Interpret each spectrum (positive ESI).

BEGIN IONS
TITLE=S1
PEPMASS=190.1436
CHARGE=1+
86.097 100 C5H12N+ loss of C4H8O3
132.102 58 C6H14NO2+ loss of C3H6O
167.977 53
143.118 44
139.982 26
105.963 21
87.044 18 C4H7O2+ loss of C5H13NO
116.966 13
81.070 10 C6H9+ loss of C3H11NO3
125.096 10 C8H13O+ loss of CH7NO2
125.060 10
155.071 9
84.960 9
97.101 8 C7H13+ loss of C2H7NO3
107.086 8 C8H11+ loss of CH9NO3
93.070 8 C7H9+ loss of C2H11NO3
87.100 7
59.050 5 C3H7O+ loss of C6H13NO2
113.060 5 C6H9O2+ loss of C3H11NO
95.049 5 C6H7O+ loss of C3H13NO2
166.981 5
85.029 4 C4H5O2+ loss of C5H15NO
111.081 4 C7H11O+ loss of C2H9NO2
97.065 4 C6H9O+ loss of C3H11NO2
69.034 4 C4H5O+ loss of C5H15NO2
85.065 4 C5H9O+ loss of C4H11NO2
END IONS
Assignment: Ion formula probably C9H20NO3+. It comes off at 0.7 min.

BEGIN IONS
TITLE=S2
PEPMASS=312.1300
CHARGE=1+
180.088 100 C7H10N5O+ loss of C5H8O4
73.029 20 C3H5O2+
89.060 15 C4H9O2+
133.086 8 C6H13O3+ loss of C6H5N5O2
181.091 8
70.065 7 C4H8N+
213.124 7 C10H17N2O3+ loss of C2HN3O2
276.123 6
248.901 5
294.134 5
169.135 4 C9H17N2O+ loss of C3HN3O4
END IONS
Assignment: Tentatively N2,N2-Dimethylguanosine, CN(C)c1nc2c(ncn2C2OC(CO)C(O)C2O)c(=O)[nH]1 or a related isomer (C12H17N5O5, [M+H]+). It comes off at 0.7 min.
Structure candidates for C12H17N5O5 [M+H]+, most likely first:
17% N2,N2-Dimethylguanosine, CN(C)c1nc2c(ncn2C2OC(CO)C(O)C2O)c(=O)[nH]1
3% OCCNc1ncnc2c1ncn2C1OC(CO)C(O)C1O
80% none of these

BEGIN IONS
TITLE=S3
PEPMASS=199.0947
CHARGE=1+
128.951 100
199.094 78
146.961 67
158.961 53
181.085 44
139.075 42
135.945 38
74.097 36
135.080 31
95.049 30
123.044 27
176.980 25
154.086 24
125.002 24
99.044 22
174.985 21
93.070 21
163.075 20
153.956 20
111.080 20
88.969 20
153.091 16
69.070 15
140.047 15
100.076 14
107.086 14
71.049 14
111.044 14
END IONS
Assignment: Mass differences fit H2O to 181.085. Small ions: 107.086 C8H11+, 93.070 C7H9+, 71.049 C4H7O+, 69.070 C5H9+. It comes off at 0.8 min.

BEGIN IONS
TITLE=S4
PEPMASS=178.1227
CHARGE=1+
178.123 100 precursor
119.049 43 C8H7O+ loss of C3H9N
58.066 18 C3H8N+ loss of C8H8O
73.029 13
91.054 9 C7H7+ loss of C4H9NO
128.951 7
146.961 5
149.012 5
105.033 4 C7H5O+ loss of C4H11N
120.052 4
135.946 3
153.956 3
89.060 2
55.935 2
97.065 2 C6H9O+ loss of C5H7N
END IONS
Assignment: C11H16NO+; most likely C11H16NO as [M]+. No structure assigned. It comes off at 0.7 min.
Structure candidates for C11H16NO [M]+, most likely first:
52% trimethyl(phenacyl)azanium, C[N+](C)(C)CC(=O)c1ccccc1
48% none of these

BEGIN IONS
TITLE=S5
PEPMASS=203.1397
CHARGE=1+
132.102 100 C6H14NO2+ loss of C3H5NO
156.138 98
84.045 91 C4H6NO+ loss of C5H13NO2
126.055 70 C6H8NO2+ loss of C3H11NO
86.097 67 C5H12N+ loss of C4H7NO3
138.055 43
60.045 30 C2H6NO+ loss of C7H13NO2
121.065 23 C8H9O+ loss of CH10N2O2
114.055 22 C5H8NO2+ loss of C4H11NO
156.102 20 C8H14NO2+ loss of CH5NO
149.060 20
144.065 19 C6H10NO3+ loss of C3H9N
167.070 19
139.075 17 C8H11O2+ loss of CH8N2O
99.044 16 C5H7O2+ loss of C4H12N2O
161.096 15
86.060 14 C4H8NO+ loss of C5H11NO2
143.070 14 C7H11O3+ loss of C2H8N2
125.060 14 C7H9O2+ loss of C2H10N2O
98.060 14 C5H8NO+ loss of C4H11NO2
185.081 14
96.044 14 C5H6NO+ loss of C4H13NO2
97.028 14 C5H5O2+ loss of C4H14N2O
85.028 14 C4H5O2+ loss of C5H14N2O
186.076 13
203.140 13 precursor
139.982 13
97.065 13 C6H9O+ loss of C3H10N2O2
END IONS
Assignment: C9H19N2O3+; most likely C9H18N2O3 as [M+H]+. No structure assigned. It comes off at 0.7 min.
Structure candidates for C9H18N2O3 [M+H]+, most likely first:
9% Ala-Leu, CC(C)CC(NC(=O)C(C)N)C(=O)O
6% Ala-Ile, CCC(C)C(NC(=O)C(C)N)C(=O)O
85% none of these

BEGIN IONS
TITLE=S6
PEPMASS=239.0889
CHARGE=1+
89.060 100 C4H9O2+ loss of C6H7NaO3
239.089 52 precursor
133.086 45 C6H13O3+ loss of C4H3NaO2
163.075 43 C10H11O2+ loss of H5NaO3
105.034 35 C7H5O+ loss of C3H11NaO4
195.123 33
59.050 24 C3H7O+ loss of C7H9NaO4
73.029 17 C3H5O2+ loss of C7H11NaO3
179.069 8 C8H12NaO3+ loss of C2H4O2
170.081 7
182.117 7
87.044 5 C4H7O2+ loss of C6H9NaO3
189.043 5
177.112 5
151.096 5 C6H15O4+ loss of C4HNaO
149.059 4 C9H9O2+ loss of CH7NaO3
107.070 4 C4H11O3+ loss of C6H5NaO2
END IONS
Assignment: Ion formula probably C10H16NaO5+. This scan alone may not settle the call. It comes off at 0.7 min.

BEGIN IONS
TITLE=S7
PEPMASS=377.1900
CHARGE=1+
293.149 100 C15H21N2O4+ loss of CH8O4
341.171 97 C16H25N2O6+ loss of 2 H2O
216.124 81 C10H18NO4+ loss of C6H11NO4
116.070 39 C5H10NO2+
359.183 31 C16H27N2O7+ loss of H2O
377.186 27
215.139 26 C10H19N2O3+ loss of C6H10O5
342.175 23
294.152 23
150.092 22 C9H12NO+
137.060 20 C8H9O2+
198.112 12 C10H16NO3+ loss of C6H13NO5
86.097 9 C5H12N+
140.068 8
323.161 8 C16H23N2O5+ loss of 3 H2O
57.070 7 C4H9+
71.086 7 C5H11+
84.081 5 C5H10N+
114.056 5 C5H8NO2+
85.029 5 C4H5O2+
END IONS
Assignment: C16H29N2O8+; most likely C16H28N2O8 as [M+H]+. No structure assigned. It comes off at 0.7 min.
Structure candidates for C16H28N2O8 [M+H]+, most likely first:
9% CC(C)C(NCC(=O)C(O)C(O)C(O)CO)C(=O)N1CCCC1C(=O)O (in silico)
5% CC(C)C(NCC1(O)OC(CO)C(O)C1O)C(=O)N1CCCC1C(=O)O (in silico)
86% none of these

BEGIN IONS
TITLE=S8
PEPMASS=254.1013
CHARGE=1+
87.044 100 C4H7O2+ loss of C6H10NNaO3
254.099 45 precursor
213.922 30
186.008 28
167.997 24
84.960 18
57.070 18 C4H9+ loss of C6H8NNaO5
86.097 18 C5H12N+ loss of C5H5NaO5
195.063 17 C8H12NaO4+ loss of C2H5NO
137.059 17 C8H9O2+ loss of C2H8NNaO3
131.070 17 C6H11O3+ loss of C4H6NNaO2
195.113 15
70.065 14 C4H8N+ loss of C6H9NaO5
123.055 8
69.070 8 C5H9+ loss of C5H8NNaO5
231.934 8
141.065 7
81.070 7 C6H9+ loss of C4H8NNaO5
83.086 7 C6H11+ loss of C4H6NNaO5
93.070 7 C7H9+ loss of C3H8NNaO5
89.060 7 C4H9O2+ loss of C6H8NNaO3
151.075 6 C9H11O2+ loss of CH6NNaO3
95.086 6 C7H11+ loss of C3H6NNaO5
237.123 6
97.065 6 C6H9O+ loss of C4H8NNaO4
67.055 5 C5H7+ loss of C5H10NNaO5
59.050 5 C3H7O+ loss of C7H10NNaO4
155.081 5
END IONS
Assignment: Ion formula probably C10H17NNaO5+. The call may need more than this one scan. It comes off at 0.7 min.
Structure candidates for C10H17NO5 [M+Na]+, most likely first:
34% 2-[acetyl(2-acetyloxyethyl)amino]ethyl acetate, CC(=O)OCCN(CCOC(C)=O)C(C)=O
66% none of these

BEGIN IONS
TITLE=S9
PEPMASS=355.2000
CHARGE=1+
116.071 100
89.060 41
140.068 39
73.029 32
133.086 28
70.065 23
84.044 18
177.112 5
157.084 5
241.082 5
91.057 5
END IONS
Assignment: Small ions: 133.086 C6H13O3+, 116.071 C5H10NO2+, 89.060 C4H9O2+, 84.044 C4H6NO+, 73.029 C3H5O2+, 70.065 C4H8N+. It comes off at 0.7 min.

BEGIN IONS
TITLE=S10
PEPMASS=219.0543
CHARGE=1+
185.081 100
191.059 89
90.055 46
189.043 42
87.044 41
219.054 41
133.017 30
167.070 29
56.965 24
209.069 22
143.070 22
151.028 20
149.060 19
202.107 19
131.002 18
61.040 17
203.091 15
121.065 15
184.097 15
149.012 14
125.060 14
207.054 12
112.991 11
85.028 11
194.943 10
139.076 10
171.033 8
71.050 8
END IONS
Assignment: Reads as calcium adduct ion (CaC7H15O5+). This scan alone may not settle the call. It comes off at 0.7 min.

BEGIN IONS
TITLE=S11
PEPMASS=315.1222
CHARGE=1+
149.060 100 C9H9O2+ (*CCOC(=O)c1ccccc1)
105.034 15 C7H5O+ benzoyl
150.063 10
END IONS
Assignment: Likely Diethylene glycol dibenzoate, O=C(OCCOCCOC(=O)c1ccccc1)c1ccccc1 (C18H18O5, [M+H]+). It comes off at 0.7 min.
Structure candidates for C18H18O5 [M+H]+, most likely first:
84% Diethylene glycol dibenzoate, O=C(OCCOCCOC(=O)c1ccccc1)c1ccccc1
16% none of these

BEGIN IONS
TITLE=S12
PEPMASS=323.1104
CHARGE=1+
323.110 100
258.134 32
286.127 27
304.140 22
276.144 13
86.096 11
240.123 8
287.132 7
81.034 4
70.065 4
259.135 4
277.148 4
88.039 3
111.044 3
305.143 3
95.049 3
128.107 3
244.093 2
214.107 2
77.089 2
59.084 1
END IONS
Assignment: Small ions: 111.044 C6H7O2+, 88.039 C3H6NO2+, 86.096 C5H12N+, 81.034 C5H5O+, 70.065 C4H8N+. It comes off at 0.7 min.

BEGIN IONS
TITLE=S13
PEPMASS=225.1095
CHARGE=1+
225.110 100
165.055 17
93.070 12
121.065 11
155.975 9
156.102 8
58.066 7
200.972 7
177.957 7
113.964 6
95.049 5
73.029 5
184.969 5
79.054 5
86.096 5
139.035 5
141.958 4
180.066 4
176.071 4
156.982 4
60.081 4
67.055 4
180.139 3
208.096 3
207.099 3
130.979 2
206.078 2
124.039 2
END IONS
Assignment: Mass differences fit H2O to 207.099. Small ions: 86.096 C5H12N+, 73.029 C3H5O2+, 67.055 C5H7+, 60.081 C3H10N+, 58.066 C3H8N+. It comes off at 0.8 min.

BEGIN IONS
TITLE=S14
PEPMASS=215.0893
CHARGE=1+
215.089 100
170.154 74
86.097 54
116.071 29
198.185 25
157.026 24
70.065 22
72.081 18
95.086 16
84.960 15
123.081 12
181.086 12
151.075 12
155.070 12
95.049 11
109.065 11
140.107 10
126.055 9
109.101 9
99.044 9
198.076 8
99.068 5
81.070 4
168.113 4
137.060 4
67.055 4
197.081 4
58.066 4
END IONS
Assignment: Small ions: 72.081 C4H10N+, 70.065 C4H8N+, 58.066 C3H8N+. It comes off at 0.7 min.

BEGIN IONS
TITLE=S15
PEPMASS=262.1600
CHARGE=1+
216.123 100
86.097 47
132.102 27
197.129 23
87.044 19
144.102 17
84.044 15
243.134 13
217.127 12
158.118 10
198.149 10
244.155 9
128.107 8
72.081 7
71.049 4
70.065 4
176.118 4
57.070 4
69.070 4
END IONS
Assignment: Small ions: 144.102 C7H14NO2+, 87.044 C4H7O2+, 86.097 C5H12N+, 84.044 C4H6NO+, 72.081 C4H10N+. It comes off at 0.7 min.

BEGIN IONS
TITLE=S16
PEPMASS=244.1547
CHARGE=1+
70.065 100 C4H8N+ loss of C8H14O4
112.087 99
86.097 30 C5H12N+ loss of C7H10O4
244.154 27 precursor
198.989 23
139.039 22
198.149 19 C11H20NO2+ loss of CH2O2
84.045 17 C4H6NO+ loss of C8H16O3
225.124 16
226.143 16 C12H20NO3+ loss of H2O
83.049 10 C5H7O+ loss of C7H15NO3
81.070 9 C6H9+ loss of C6H13NO4
185.044 9
167.034 9
225.160 9
109.065 9 C7H9O+ loss of C5H13NO3
86.060 9 C4H8NO+ loss of C8H14O3
213.040 8
95.049 8 C6H7O+ loss of C6H15NO3
111.044 7 C6H7O2+ loss of C6H15NO2
199.029 7
105.070 7 C8H9+ loss of C4H13NO4
128.107 7 C7H14NO+ loss of C5H8O3
84.081 7 C5H10N+ loss of C7H12O4
184.097 7 C9H14NO3+ loss of C3H8O
226.072 7
97.065 7 C6H9O+ loss of C6H13NO3
99.044 6 C5H7O2+ loss of C7H15NO2
END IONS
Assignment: Ion formula probably C12H22NO4+. It comes off at 0.7 min.

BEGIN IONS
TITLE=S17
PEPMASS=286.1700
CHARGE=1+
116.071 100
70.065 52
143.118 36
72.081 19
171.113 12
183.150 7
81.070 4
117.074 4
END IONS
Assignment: Small ions: 72.081 C4H10N+, 70.065 C4H8N+. It comes off at 0.7 min.

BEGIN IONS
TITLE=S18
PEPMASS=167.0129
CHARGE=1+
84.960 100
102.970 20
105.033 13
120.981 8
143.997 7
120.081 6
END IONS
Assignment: Reads as inorganic or metal-containing ion. It comes off at 0.7 min.

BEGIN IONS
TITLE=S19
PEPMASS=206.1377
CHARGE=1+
76.076 100 C3H10NO+ loss of C6H10O3
206.139 65 precursor
137.046 61
73.029 32 C3H5O2+ loss of C6H15NO2
188.128 29 C9H18NO3+ loss of H2O
102.055 25 C4H8NO2+ loss of C5H12O2
71.049 24 C4H7O+ loss of C5H13NO3
163.940 24
171.066 20
81.070 20 C6H9+ loss of C3H11NO4
125.060 19 C7H9O2+ loss of C2H11NO2
170.118 19 C9H16NO2+ loss of 2 H2O
105.034 16 C7H5O+ loss of C2H15NO3
149.096 16
147.081 14
153.091 8 C9H13O2+ loss of 2 H2O + NH3
181.951 8
171.102 7 C9H15O3+ loss of H2O + NH3
128.951 7
99.044 7 C5H7O2+ loss of C4H13NO2
111.080 7 C7H11O+ loss of C2H9NO3
74.024 7 C2H4NO2+ loss of C7H16O2
87.044 7 C4H7O2+ loss of C5H13NO2
113.060 7 C6H9O2+ loss of C3H11NO2
69.070 6 C5H9+ loss of C4H11NO4
107.086 6 C8H11+ loss of CH9NO4
95.085 6 C7H11+ loss of C2H9NO4
58.066 6 C3H8N+ loss of C6H12O4
END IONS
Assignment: Likely Dexpanthenol, CC(C)(CO)C(O)C(=O)NCCCO or a close isomer (C9H19NO4, [M+H]+). It comes off at 0.7 min.
Structure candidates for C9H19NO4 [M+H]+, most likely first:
46% Dexpanthenol, CC(C)(CO)C(O)C(=O)NCCCO
4% 2,4-dihydroxy-N-(3-hydroxypropyl)-2,3-dimethylbutanamide, CC(CO)C(C)(O)C(=O)NCCCO
3% CC(C)(CO)C(O)C(=O)OCCCN (in silico)
47% none of these

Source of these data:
Organism or sample type: Homo sapiens
MS platform: Q Exactive
Study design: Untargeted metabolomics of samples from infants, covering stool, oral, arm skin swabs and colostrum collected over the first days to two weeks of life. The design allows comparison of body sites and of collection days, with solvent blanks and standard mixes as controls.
Extract: ethanol-water (9:1)
Method: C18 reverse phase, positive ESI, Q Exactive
Material: oral cavity swab
Time: day 14
MassIVE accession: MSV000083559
